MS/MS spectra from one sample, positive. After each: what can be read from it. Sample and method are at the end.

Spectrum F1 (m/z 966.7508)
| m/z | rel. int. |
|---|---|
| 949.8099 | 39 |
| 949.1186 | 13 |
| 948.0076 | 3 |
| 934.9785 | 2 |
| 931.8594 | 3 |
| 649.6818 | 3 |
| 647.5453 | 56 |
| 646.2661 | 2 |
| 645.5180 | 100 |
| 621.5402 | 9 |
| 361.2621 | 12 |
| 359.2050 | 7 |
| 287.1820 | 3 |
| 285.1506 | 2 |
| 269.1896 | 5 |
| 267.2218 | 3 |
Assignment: Ion formula probably C63H100NO6+. This scan alone may not settle the call. Retention 26.2 min.

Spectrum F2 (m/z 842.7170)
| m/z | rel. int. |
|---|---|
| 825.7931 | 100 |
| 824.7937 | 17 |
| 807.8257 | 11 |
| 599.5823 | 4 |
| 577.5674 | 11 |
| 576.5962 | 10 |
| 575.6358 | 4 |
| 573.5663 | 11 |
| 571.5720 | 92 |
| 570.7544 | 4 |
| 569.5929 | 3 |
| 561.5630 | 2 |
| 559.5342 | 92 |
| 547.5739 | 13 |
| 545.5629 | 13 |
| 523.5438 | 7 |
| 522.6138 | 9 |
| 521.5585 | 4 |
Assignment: Ion formula probably C53H96NO6+. This scan alone may not settle the call. Retention 26.4 min.

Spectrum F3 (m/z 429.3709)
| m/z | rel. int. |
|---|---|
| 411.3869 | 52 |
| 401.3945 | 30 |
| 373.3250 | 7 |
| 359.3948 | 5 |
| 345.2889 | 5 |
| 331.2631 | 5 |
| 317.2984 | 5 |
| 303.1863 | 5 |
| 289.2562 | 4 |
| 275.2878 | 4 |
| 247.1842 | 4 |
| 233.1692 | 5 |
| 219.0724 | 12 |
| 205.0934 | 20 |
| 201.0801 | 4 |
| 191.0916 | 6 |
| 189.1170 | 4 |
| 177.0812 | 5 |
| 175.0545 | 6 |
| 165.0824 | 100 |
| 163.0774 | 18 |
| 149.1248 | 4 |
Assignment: The ion is C29H49O2+. This scan alone may not settle the call. Some main peaks are unassigned, so the spectrum may be mixed. Retention 26.5 min.

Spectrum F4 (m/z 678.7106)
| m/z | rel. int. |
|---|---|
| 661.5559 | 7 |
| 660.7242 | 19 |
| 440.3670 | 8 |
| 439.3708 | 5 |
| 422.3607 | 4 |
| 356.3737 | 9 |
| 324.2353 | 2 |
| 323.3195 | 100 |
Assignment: Ion formula probably C45H92NO2+. This scan alone may not settle the call. Retention 26.4 min.

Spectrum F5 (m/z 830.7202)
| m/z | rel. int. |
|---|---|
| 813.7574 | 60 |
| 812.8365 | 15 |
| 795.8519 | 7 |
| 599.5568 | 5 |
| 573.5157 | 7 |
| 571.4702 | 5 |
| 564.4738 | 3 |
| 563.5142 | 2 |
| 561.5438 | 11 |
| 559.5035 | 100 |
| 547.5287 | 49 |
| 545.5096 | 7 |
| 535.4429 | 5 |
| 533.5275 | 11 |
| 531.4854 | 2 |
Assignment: Ion formula probably C52H96NO6+. Retention 26.7 min.

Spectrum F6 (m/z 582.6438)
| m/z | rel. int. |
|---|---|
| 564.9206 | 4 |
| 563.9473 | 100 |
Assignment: Reads as inorganic or metal-containing ion. This scan alone may not settle the call. Retention 26.4 min.

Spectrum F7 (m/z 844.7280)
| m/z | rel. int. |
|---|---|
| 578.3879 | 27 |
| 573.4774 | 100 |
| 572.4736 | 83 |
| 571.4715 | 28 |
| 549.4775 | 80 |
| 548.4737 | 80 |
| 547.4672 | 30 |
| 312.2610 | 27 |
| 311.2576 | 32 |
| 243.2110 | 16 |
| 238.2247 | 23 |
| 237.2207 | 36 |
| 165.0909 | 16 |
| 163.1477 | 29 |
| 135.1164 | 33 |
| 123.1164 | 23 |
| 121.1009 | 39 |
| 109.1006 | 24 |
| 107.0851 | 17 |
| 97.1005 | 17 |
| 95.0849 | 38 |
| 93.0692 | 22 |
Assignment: Ion formula probably C53H96NO6+. The selected precursor is its M+2 isotope peak. Retention 26.6 min.

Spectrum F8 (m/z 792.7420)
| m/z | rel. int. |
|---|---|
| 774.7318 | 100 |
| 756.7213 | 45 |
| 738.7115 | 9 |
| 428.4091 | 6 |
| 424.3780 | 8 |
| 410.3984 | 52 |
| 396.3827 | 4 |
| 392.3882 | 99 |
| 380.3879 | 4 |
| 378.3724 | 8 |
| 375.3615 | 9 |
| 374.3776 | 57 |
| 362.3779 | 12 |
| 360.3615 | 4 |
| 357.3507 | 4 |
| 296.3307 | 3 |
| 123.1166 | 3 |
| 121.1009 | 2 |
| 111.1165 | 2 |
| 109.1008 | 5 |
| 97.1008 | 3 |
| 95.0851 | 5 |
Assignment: Neutral losses: H2O to 774.7318, 2 H2O to 756.7213. Tentatively the lipid Cer 50:2;O4 (C50H97NO5, [M+H]+). Retention 26.1 min.

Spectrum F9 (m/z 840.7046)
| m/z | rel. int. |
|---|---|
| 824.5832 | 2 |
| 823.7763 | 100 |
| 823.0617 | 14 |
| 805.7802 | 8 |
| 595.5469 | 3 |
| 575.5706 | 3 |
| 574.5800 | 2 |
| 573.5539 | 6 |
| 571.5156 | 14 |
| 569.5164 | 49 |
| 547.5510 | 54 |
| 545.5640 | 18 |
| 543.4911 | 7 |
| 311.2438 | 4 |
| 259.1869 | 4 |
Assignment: Ion formula probably C53H94NO6+. This scan alone may not settle the call. Retention 26.1 min.

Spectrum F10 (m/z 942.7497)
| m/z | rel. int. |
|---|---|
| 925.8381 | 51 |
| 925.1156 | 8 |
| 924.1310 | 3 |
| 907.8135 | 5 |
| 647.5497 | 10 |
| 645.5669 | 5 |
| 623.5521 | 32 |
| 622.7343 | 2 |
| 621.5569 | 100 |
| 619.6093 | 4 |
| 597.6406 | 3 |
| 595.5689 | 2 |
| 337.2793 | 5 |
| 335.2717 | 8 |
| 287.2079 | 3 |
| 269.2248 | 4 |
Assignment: Ion formula probably C61H100NO6+. Retention 26.3 min.

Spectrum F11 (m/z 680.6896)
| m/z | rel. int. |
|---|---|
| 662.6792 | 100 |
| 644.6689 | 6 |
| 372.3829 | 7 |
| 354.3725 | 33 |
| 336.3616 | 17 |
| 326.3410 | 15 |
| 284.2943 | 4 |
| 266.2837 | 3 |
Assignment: Neutral losses: H2O to 662.6792. Likely the lipid Cer 44:0;O2 (C44H89NO3, [M+H]+). Retention 26.2 min.

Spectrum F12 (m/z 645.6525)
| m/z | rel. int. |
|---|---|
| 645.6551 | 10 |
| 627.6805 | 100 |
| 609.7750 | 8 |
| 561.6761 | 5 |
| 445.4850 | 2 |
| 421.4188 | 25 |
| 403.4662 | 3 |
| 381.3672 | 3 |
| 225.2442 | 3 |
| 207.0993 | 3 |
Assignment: The ion is C44H85O2+. This scan alone may not settle the call. Some main peaks are unassigned, so the spectrum may be mixed. Retention 26.7 min.

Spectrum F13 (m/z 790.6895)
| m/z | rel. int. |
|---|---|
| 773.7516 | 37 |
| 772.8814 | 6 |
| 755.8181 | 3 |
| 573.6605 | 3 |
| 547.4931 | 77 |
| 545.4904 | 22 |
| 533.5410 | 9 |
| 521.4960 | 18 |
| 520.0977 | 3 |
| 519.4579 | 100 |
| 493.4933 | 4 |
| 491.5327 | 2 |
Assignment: Ion formula probably C49H92NO6+. Retention 26.4 min.

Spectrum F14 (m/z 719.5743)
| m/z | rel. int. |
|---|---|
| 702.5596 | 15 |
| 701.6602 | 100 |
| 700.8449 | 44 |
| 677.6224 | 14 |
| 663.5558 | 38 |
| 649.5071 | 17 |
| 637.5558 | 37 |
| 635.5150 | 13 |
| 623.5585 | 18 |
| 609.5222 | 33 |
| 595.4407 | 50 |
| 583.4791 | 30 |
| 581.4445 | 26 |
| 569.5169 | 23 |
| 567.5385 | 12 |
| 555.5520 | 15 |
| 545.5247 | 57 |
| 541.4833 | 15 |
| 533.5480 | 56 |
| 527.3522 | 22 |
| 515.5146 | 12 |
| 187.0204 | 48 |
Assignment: The ion is C51H75O2+. This scan alone may not settle the call. Some main peaks are unassigned, so the spectrum may be mixed. Retention 26.4 min.

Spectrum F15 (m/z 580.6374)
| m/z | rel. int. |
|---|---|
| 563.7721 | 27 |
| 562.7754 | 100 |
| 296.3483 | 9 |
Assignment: Reads as inorganic or metal-containing ion. This scan alone may not settle the call. Retention 26.4 min.

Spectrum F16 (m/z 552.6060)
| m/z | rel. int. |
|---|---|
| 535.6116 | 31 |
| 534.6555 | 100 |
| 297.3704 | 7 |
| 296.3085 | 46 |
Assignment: Ion formula probably C37H78NO+. This scan alone may not settle the call. Retention 26.4 min.

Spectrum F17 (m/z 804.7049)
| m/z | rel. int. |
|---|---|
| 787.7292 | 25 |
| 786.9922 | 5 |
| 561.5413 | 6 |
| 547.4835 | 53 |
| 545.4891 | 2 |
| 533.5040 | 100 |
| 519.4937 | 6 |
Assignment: Ion formula probably C50H94NO6+. Retention 26.5 min.

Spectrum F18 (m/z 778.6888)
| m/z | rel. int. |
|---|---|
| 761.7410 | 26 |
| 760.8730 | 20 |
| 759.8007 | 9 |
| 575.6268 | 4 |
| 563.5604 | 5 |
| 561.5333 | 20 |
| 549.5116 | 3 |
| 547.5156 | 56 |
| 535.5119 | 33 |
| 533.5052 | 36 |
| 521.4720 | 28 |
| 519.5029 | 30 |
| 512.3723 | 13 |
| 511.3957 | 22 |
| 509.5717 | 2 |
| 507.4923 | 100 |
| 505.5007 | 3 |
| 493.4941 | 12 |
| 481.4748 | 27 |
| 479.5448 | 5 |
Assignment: Ion formula probably C48H92NO6+. This scan alone may not settle the call. Retention 26.5 min.

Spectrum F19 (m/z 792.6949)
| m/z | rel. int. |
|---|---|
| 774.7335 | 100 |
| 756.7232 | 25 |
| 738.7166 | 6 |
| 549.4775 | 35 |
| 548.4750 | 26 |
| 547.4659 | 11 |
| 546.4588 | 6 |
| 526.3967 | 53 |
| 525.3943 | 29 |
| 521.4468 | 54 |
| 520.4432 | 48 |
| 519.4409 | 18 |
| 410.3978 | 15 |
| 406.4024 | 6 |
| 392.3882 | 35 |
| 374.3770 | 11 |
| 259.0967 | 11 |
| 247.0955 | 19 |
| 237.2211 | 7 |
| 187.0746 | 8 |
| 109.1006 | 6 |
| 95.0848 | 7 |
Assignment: Ion formula probably C49H92NO6+. The selected precursor is its M+2 isotope peak. Retention 26.3 min.

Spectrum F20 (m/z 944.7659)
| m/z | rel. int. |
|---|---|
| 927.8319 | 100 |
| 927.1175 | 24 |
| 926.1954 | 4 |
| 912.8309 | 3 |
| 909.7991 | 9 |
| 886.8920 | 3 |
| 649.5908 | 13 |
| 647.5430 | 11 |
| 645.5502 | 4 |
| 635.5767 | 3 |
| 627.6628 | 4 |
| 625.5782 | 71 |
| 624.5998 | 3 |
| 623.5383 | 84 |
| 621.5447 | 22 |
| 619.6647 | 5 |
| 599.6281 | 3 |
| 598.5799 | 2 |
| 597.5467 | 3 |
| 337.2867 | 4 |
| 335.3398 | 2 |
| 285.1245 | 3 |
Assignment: Ion formula probably C61H102NO6+. Class: Glycerolipids. Retention 26.7 min.

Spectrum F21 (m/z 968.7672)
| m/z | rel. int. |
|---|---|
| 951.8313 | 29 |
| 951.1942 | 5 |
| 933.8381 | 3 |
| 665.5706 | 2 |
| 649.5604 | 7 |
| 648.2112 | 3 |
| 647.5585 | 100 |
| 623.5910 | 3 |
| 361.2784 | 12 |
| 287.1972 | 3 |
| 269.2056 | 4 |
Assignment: C63H102NO6+; most likely C63H98O6 as [M+NH4]+. No structure assigned. Class: Glycerolipids. Retention 26.6 min.

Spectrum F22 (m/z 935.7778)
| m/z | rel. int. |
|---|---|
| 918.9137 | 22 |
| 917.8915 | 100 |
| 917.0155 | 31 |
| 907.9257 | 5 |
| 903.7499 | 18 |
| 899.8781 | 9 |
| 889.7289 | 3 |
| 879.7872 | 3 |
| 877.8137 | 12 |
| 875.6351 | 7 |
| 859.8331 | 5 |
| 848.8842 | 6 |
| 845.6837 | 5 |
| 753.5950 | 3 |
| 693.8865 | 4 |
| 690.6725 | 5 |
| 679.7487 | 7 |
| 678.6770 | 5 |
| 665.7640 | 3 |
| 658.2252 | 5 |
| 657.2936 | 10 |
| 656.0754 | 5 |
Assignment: Neutral losses: CH4O to 903.7499. Ion formula probably C59H103N2O6+. This ion alone may not settle the call. Retention 26.7 min.

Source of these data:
Source given for the study: soil microbial community
Mass spectrometer: LTQ Orbitrap Velos Pro
Study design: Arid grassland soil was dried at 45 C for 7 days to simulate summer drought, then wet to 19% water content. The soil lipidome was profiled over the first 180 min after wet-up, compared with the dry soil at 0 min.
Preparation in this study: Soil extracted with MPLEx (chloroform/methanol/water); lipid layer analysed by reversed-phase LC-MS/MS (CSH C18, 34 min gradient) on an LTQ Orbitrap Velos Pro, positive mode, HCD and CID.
This injection: time: 10 min after wet-up; treatment: rewetting with water to 19% gravimetric water; material: arid grassland soil; method: LC-MS/MS positive mode, reversed-phase lipidomics
Study: Influence of drought and wet-up on the soil lipidome (PNNL Soils SFA)
Keywords: soil lipidomics, drought, wet-up
